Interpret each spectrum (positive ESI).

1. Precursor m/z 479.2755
462.2487 [23][C25H36NO7+ loss of NH3] 418.2594 [90][C24H36NO5+ loss of CH3NO2] 347.2334 [25][C20H31N2O3+ loss of C5H8O4] 330.2073 [43][C20H28NO3+ loss of C5H11NO4] 312.1969 [6][C20H26NO2+ loss of C5H13NO5] 304.2274 [11][C19H30NO2+ loss of C6H9NO5] 286.2175 [31][C19H28NO+ loss of C6H11NO6] 284.2028 [7][C19H26NO+ loss of C6H13NO6] 269.1914 [8][C19H25O+] 255.0984 [70][C11H15N2O5+] 174.0916 [7][C11H12NO+] 160.0761 [7][C10H10NO+] 148.0760 [7][C9H10NO+] 146.0602 [7][C9H8NO+] 123.0557 [100][C6H7N2O+] 95.0863 [8][C7H11+] 85.0292 [7][C4H5O2+] 81.0705 [7][C6H9+]
Interpretation: Best ion formula, uncertain: C25H39N2O7+. (p = 0.88). Retention 243 s.

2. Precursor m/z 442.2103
442.2107 [100][C25H29N3NaO3+ precursor] 325.1520 [16][C17H22N2NaO3+ loss of C8H7N] 317.1266 [41][C18H18N2NaO2+ loss of C7H11NO] 313.1528 [21][C16H22N2NaO3+ loss of C9H7N] 281.1631 [2][C16H22N2NaO+ loss of C9H7NO2] 202.0842 [37][C10H13NNaO2+] 190.0837 [2][C9H13NNaO2+] 189.0762 [9][C9H12NNaO2+•] 188.0685 [17][C9H11NNaO2+] 147.0655 [3] 146.0580 [7][C7H9NNaO+] 130.0655 [6][C9H8N+] 84.0814 [2][C5H10N+]
Interpretation: Likely formula C25H29N3O3 ([M+Na]+, ion C25H29N3NaO3+). (p = 0.77). Retention 249 s.

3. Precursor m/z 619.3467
619.3472 [4][C33H48N4NaO6+ precursor] 327.1682 [20] 315.1683 [100] 202.0842 [81][C10H13NNaO2+] 148.0735 [19][C7H11NNaO+]
Interpretation: Likely Stercobilinogen, CCC1C(=O)NC(Cc2[nH]c(Cc3[nH]c(CC4NC(=O)C(C)C4CC)c(C)c3CCC(=O)O)c(CCC(=O)O)c2C)C1C (C33H48N4O6, [M+Na]+). (p = 0.77). Retention 264 s.
Ranked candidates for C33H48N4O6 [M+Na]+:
  Stercobilinogen, CCC1C(=O)NC(Cc2[nH]c(Cc3[nH]c(CC4NC(=O)C(C)C4CC)c(C)c3CCC(=O)O)c(CCC(=O)O)c2C)C1C: 77%
  something else: 23%

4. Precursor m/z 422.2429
299.1394 [10][C17H19N2O3+ loss of C8H13N] 293.1864 [18][C16H25N2O3+ loss of C9H7N] 180.1023 [18][C10H14NO2+] 168.1022 [33][C9H14NO2+] 130.0655 [100][C9H8N+]
Interpretation: Likely formula C25H31N3O3 ([M+H]+, ion C25H32N3O3+). (p = 0.89). Retention 253 s.

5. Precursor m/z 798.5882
391.2848 [100][C24H39O4+] 373.2743 [79][C24H37O3+] 355.2634 [51][C24H35O2+] 337.2526 [11][C24H33O+] 319.2425 [6][C24H31+] 309.2583 [52][C23H33+] 145.1017 [10][C11H13+]
Interpretation: Likely 12-Ketolithocholic acid, CC(CCC(=O)O)C1CCC2C3CCC4CC(O)CCC4(C)C3CC(=O)C12C or a close isomer (C24H38O4, [2M+NH4]+). Likely class: Steroids and steroid derivatives. This ion alone may not settle the call. (p = 0.74). Retention 278 s.

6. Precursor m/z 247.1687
247.1699 [90][C16H23O2+ precursor] 229.1593 [22][C16H21O+ loss of H2O] 211.1487 [14][C16H19+ loss of 2 H2O] 201.1649 [25][C15H21+ loss of CH2O2] 187.1487 [33][C14H19+ loss of C2H4O2] 185.1320 [9] 147.1178 [14][C11H15+ loss of C5H8O2] 145.1019 [16][C11H13+ loss of C5H10O2] 133.1018 [12][C10H13+ loss of C6H10O2] 131.0862 [10][C10H11+ loss of C6H12O2] 124.0874 [100] 121.1018 [11][C9H13+ loss of C7H10O2] 119.0859 [24][C9H11+ loss of C7H12O2] 107.0865 [14][C8H11+ loss of C8H12O2] 105.0708 [17][C8H9+ loss of C8H14O2] 95.0864 [10][C7H11+ loss of C9H12O2] 93.0708 [11][C7H9+ loss of C9H14O2] 81.0709 [11][C6H9+ loss of C10H14O2]
Interpretation: Composition C16H23O2+; not identified further. (p = 1.00). Retention 272 s.

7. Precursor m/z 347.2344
347.2327 [100][C20H31N2O3+ precursor] 330.2061 [5][C20H28NO3+ loss of NH3] 329.2156 [6] 311.2010 [5] 301.1809 [3][C19H25O3+ loss of CH6N2] 287.2130 [8][C18H27N2O+ loss of C2H4O2] 221.0928 [13][C11H13N2O3+ loss of C9H18] 218.0818 [16][C12H12NO3+ loss of C8H19N] 192.0657 [9][C10H10NO3+ loss of C10H21N] 175.0865 [5][C10H11N2O+ loss of C10H20O2] 174.0553 [3][C10H8NO2+ loss of C10H23NO] 159.0684 [4][C10H9NO+•] 149.0714 [10][C8H9N2O+ loss of C12H22O2] 143.0858 [3][C11H11+] 135.0421 [4] 130.0655 [5][C9H8N+] 95.0861 [3][C7H11+] 93.0707 [3][C7H9+]
Interpretation: Likely formula C20H30N2O3 ([M+H]+, ion C20H31N2O3+). A better scan would help confirm this. (p = 0.77). Retention 258 s.

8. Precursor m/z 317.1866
317.1852 [100][C18H25N2O3+ precursor] 299.2010 [9] 288.1473 [6] 281.1640 [4] 257.1654 [81][C16H21N2O+ loss of C2H4O2] 244.1568 [6] 229.1342 [4][C14H17N2O+ loss of C4H8O2] 228.1257 [6] 194.1178 [16][C11H16NO2+ loss of C7H9NO] 192.1020 [12][C11H14NO2+ loss of C7H11NO] 180.1021 [13][C10H14NO2+ loss of C8H11NO] 174.0908 [4] 169.1013 [4][C13H13+ loss of C5H12N2O3] 162.0915 [6][C10H12NO+ loss of C8H13NO2] 138.0914 [6][C8H12NO+ loss of C10H13NO2] 124.0759 [4][C7H10NO+ loss of C11H15NO2] 119.0857 [4][C9H11+ loss of C9H14N2O3] 81.0705 [4][C6H9+]
Interpretation: Likely formula C18H24N2O3 ([M+H]+, ion C18H25N2O3+). (p = 0.89). Retention 247 s.

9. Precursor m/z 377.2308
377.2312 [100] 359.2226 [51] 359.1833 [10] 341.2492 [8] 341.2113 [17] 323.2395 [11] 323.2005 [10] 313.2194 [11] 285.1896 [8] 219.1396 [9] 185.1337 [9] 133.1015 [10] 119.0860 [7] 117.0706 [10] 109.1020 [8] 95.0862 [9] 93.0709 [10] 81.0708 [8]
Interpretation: Best ion formula, uncertain: C20H34NaO5+. Retention 257 s.

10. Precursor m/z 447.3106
429.3042 [76] 411.2927 [100] 383.2991 [39] 365.2847 [58][C26H37O+ loss of CH6O4] 329.2127 [42][C21H29O3+ loss of C6H14O2] 283.2065 [26][C20H27O+ loss of C7H16O4] 257.1896 [23] 251.1795 [34] 225.1644 [27][C17H21+] 183.1174 [27][C14H15+] 171.1173 [22][C13H15+] 169.1016 [29][C13H13+] 159.1172 [23][C12H15+] 157.1017 [22][C12H13+] 145.1015 [56][C11H13+] 143.0862 [28][C11H11+] 95.0861 [50][C7H11+] 81.0707 [23][C6H9+]
Interpretation: Composition C27H43O5+; not identified further. (p = 0.99). Retention 252 s.

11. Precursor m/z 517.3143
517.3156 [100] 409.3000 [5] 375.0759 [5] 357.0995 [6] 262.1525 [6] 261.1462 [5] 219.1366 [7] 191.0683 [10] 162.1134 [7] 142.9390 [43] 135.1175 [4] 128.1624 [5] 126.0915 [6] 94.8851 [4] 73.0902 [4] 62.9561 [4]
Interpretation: Best ion formula, uncertain: C28H46NaO7+. A better scan would help confirm this. Retention 243 s.

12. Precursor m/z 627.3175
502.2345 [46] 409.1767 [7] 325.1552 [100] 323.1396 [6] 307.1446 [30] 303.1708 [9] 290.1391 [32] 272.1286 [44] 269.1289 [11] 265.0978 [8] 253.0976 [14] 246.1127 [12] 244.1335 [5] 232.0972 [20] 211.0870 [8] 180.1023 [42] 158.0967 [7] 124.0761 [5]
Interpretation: Fragments with one fitting formula: 158.0967 C11H12N+, 124.0761 C7H10NO+. No formula scored well. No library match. Retention 261 s.

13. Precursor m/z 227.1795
227.1796 [100][C17H23+ precursor] 225.1325 [12] 224.1252 [25] 215.1198 [21] 206.1140 [8] 199.1481 [14][C15H19+ loss of C2H4] 185.1331 [15][C14H17+ loss of C3H6] 171.1175 [14][C13H15+ loss of C4H8] 157.1017 [19][C12H13+ loss of C5H10] 145.1011 [15][C11H13+ loss of C6H10] 119.0860 [10][C9H11+ loss of C8H12] 107.0862 [11][C8H11+ loss of C9H12] 105.0706 [8][C8H9+ loss of C9H14] 95.0860 [15][C7H11+ loss of C10H12] 93.0707 [15][C7H9+ loss of C10H14] 81.0708 [15][C6H9+ loss of C11H14] 67.0550 [10][C5H7+ loss of C12H16] 56.9657 [12]
Interpretation: Best ion formula, uncertain: C17H23+. (p = 0.65). Retention 277 s.

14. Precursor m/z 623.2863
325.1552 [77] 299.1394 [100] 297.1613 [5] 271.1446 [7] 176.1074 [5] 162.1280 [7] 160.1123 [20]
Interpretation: Fragments with one fitting formula: 162.1280 C11H16N+, 160.1123 C11H14N+. No formula scored well. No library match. Retention 270 s.

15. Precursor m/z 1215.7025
619.3478 [14] 327.1683 [19] 316.1714 [7] 315.1683 [100] 314.1563 [4] 313.1527 [9] 203.0874 [5] 202.0842 [86] 148.0735 [18][C7H11NNaO+]
Interpretation: Best ion formula, uncertain: C66H96N8NaO12+. Likely class: Tetrapyrroles and derivatives. (p = 0.88). Retention 265 s.
Ranked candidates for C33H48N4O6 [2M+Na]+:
  Stercobilinogen, CCC1C(=O)NC(Cc2[nH]c(Cc3[nH]c(CC4NC(=O)C(C)C4CC)c(C)c3CCC(=O)O)c(CCC(=O)O)c2C)C1C: 30%
  something else: 70%

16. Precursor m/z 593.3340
468.2496 [5][C26H34N3O5+ loss of C7H11NO] 344.1736 [8] 343.1660 [7][C19H23N2O4+] 303.1707 [39][C17H23N2O3+] 180.1022 [100][C10H14NO2+] 124.0760 [10][C7H10NO+]
Interpretation: Likely Urobilinogen, CCC1=C(C)C(Cc2[nH]c(Cc3[nH]c(CC4NC(=O)C(C)=C4CC)c(C)c3CCC(=O)O)c(CCC(=O)O)c2C)NC1=O (C33H44N4O6, [M+H]+). Likely class: Tetrapyrroles and derivatives. (p = 0.70). Retention 258 s.
Ranked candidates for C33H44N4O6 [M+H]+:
  Urobilinogen, CCC1=C(C)C(Cc2[nH]c(Cc3[nH]c(CC4NC(=O)C(C)=C4CC)c(C)c3CCC(=O)O)c(CCC(=O)O)c2C)NC1=O: 70%
  CCC1=C(C)C(Cc2[nH]c(Cc3[nH]c(CC4NC(=O)C(CC)=C4C)c(C)c3CCC(=O)O)c(CCC(=O)O)c2C)NC1=O: 6%
  something else: 24%

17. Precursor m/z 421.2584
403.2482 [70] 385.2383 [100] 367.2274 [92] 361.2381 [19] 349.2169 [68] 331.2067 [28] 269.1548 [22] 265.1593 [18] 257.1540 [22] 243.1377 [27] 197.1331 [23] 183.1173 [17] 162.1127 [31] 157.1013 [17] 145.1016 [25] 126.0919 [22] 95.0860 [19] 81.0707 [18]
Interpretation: Precursor loses H2O to 403.2482, 2 H2O to 385.2383, 3 H2O to 367.2274, C2H4O2 to 361.2381. Fragments with one fitting formula: 162.1127 C7H16NO3+, 157.1013 C12H13+, 145.1016 C11H13+, 126.0919 C7H12NO+, 95.0860 C7H11+, 81.0707 C6H9+. No formula scored well. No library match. Retention 238 s.

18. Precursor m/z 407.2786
389.2696 [26][C24H37O4+ loss of H2O] 389.2126 [44] 371.2610 [37] 361.2164 [17] 353.2479 [40][C24H33O2+ loss of 3 H2O] 347.2014 [15] 335.2379 [15][C24H31O+ loss of H8O4] 213.1280 [100][C15H17O+ loss of C9H22O4] 185.1326 [18][C14H17+] 171.1173 [15][C13H15+] 169.1016 [19][C13H13+] 145.1015 [21][C11H13+] 123.0444 [68][C7H7O2+] 119.0859 [16][C9H11+] 109.1016 [15][C8H13+] 95.0861 [22][C7H11+] 81.0708 [20][C6H9+] 81.0342 [16][C5H5O+]
Interpretation: [M+H]+ of C24H38O5; a weak lead is 3-alpha-7-beta-12-keto, CC(CCC(=O)O)C1CCC2C3C(O)CC4CC(O)CCC4(C)C3CC(=O)C12C or something close to it. (p = 0.51). Retention 244 s.
Ranked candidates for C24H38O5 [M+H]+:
  3-alpha-7-beta-12-keto, CC(CCC(=O)O)C1CCC2C3C(O)CC4CC(O)CCC4(C)C3CC(=O)C12C: 7%
  3alpha,12beta-Dihydroxy-11-oxo-5beta-cholan-24-oic Acid, CC(CCC(=O)O)C1CCC2C3CCC4CC(O)CCC4(C)C3C(=O)C(O)C12C: 6%
  3alpha,9alpha-Dihydroxy-11-oxo-5beta-cholan-24-oic Acid, CC(CCC(=O)O)C1CCC2C3CCC4CC(O)CCC4(C)C3(O)C(=O)CC12C: 5%
  something else: 82%

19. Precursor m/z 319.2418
319.2440 [100][C24H31+ precursor] 301.2163 [26] 224.0599 [12] 211.1490 [11][C16H19+ loss of C8H12] 209.1332 [16][C16H17+ loss of C8H14] 195.1169 [10][C15H15+ loss of C9H16] 194.1178 [10] 181.1063 [21] 180.1023 [48] 175.1485 [9][C13H19+ loss of C11H12] 157.1020 [11][C12H13+ loss of C12H18] 137.0600 [59] 133.1016 [11][C10H13+ loss of C14H18] 121.1018 [13][C9H13+ loss of C15H18] 119.0859 [10][C9H11+] 107.0861 [14][C8H11+] 95.0862 [17][C7H11+] 81.0706 [17][C6H9+]
Interpretation: Best ion formula, uncertain: C24H31+. This ion alone may not settle the call. (p = 0.71). Retention 269 s.

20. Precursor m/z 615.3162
615.3172 [8][C33H44N4NaO6+ precursor] 325.1529 [34] 313.1528 [100] 281.1631 [4][C16H22N2NaO+] 202.0843 [77][C10H13NNaO2+] 190.0842 [5][C9H13NNaO2+] 188.0686 [4][C9H11NNaO2+] 146.0579 [11][C7H9NNaO+]
Interpretation: Likely Urobilinogen, CCC1=C(C)C(Cc2[nH]c(Cc3[nH]c(CC4NC(=O)C(C)=C4CC)c(C)c3CCC(=O)O)c(CCC(=O)O)c2C)NC1=O (C33H44N4O6, [M+Na]+). Likely class: Tetrapyrroles and derivatives. (p = 0.74). Retention 258 s.
Ranked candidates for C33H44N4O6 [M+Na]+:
  Urobilinogen, CCC1=C(C)C(Cc2[nH]c(Cc3[nH]c(CC4NC(=O)C(C)=C4CC)c(C)c3CCC(=O)O)c(CCC(=O)O)c2C)NC1=O: 74%
  CCC1=C(C)C(Cc2[nH]c(Cc3[nH]c(CC4NC(=O)C(CC)=C4C)c(C)c3CCC(=O)O)c(CCC(=O)O)c2C)NC1=O: 8%
  something else: 18%

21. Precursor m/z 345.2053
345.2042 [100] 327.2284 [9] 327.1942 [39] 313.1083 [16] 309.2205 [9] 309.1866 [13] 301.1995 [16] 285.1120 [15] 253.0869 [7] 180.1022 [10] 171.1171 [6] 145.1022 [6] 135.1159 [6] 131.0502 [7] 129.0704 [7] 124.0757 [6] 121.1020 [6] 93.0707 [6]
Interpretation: Precursor loses H2O to 327.1942. Fragments with one fitting formula: 171.1171 C13H15+, 145.1022 C11H13+, 129.0704 C10H9+, 121.1020 C9H13+, 93.0707 C7H9+. No formula scored well. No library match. Retention 248 s.

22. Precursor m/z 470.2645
470.2660 [97][C26H36N3O5+ precursor] 372.2620 [26] 346.1820 [7][C23H24NO2+ loss of C3H12N2O3] 345.1817 [100][C19H25N2O4+ loss of C7H11NO] 344.1725 [6] 309.8778 [4] 303.1709 [6][C17H23N2O3+ loss of C9H13NO2] 285.1585 [6] 205.1600 [5][C14H21O+] 194.0826 [4][C10H12NO3+] 180.1021 [12][C10H14NO2+] 166.0868 [14][C9H12NO2+] 126.0917 [11][C7H12NO+] 124.0762 [5][C7H10NO+] 83.0861 [18][C6H11+] 81.0703 [6][C6H9+] 55.0551 [9][C4H7+]
Interpretation: Best ion formula, uncertain: C26H36N3O5+. A better scan would help confirm this. (p = 0.56). Retention 237 s.

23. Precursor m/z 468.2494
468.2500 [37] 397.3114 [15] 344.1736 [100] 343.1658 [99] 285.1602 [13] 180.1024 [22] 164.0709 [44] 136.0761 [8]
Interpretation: Ranked ion formulas (unconfirmed): C26H34N3O5+ (score 0.56, explains 82%). Top candidate: [M+H]+ of C26H33N3O5. Under C26H34N3O5+: peaks explained: 343.1658 C19H23N2O4+, 285.1602 C17H21N2O2+, 180.1024 C10H14NO2+, 164.0709 C9H10NO2+, 136.0761 C8H10NO+. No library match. Retention 261 s.

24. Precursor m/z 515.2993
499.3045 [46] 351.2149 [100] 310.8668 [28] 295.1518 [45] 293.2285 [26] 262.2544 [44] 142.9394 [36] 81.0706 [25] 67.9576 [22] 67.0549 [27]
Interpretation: Fragments with one fitting formula: 81.0706 C6H9+, 67.0549 C5H7+. No formula scored well. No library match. Retention 276 s.

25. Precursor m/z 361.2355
361.2361 [100][C20H34NaO4+ precursor] 343.2265 [13][C20H32NaO3+ loss of H2O] 325.2160 [14] 315.2326 [5] 301.2170 [6][C20H29O2+ loss of H5NaO2] 236.1653 [5] 185.1330 [5][C14H17+ loss of C6H17NaO4] 157.1017 [4][C12H13+] 145.1019 [7][C11H13+] 139.0366 [27][C5H8NaO3+] 135.1178 [4][C10H15+] 133.1020 [5][C10H13+] 121.1017 [6][C9H13+] 119.0862 [4][C9H11+] 95.0860 [7][C7H11+] 93.0704 [4][C7H9+] 81.0708 [6][C6H9+] 67.0550 [4][C5H7+]
Interpretation: Likely formula C20H34O4 ([M+Na]+, ion C20H34NaO4+). A better scan would help confirm this. (p = 0.92). Retention 270 s.

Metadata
Organism or sample type: Homo sapiens
Mass spectrometer: Q Exactive
Sample metadata: extract: methanol-water (1:1); material: feces; treatment: anti-inflammatory diet; clinical group: rheumatoid arthritis; time: visit T2; method: C18 reverse phase, ESI positive, Q Exactive
Title: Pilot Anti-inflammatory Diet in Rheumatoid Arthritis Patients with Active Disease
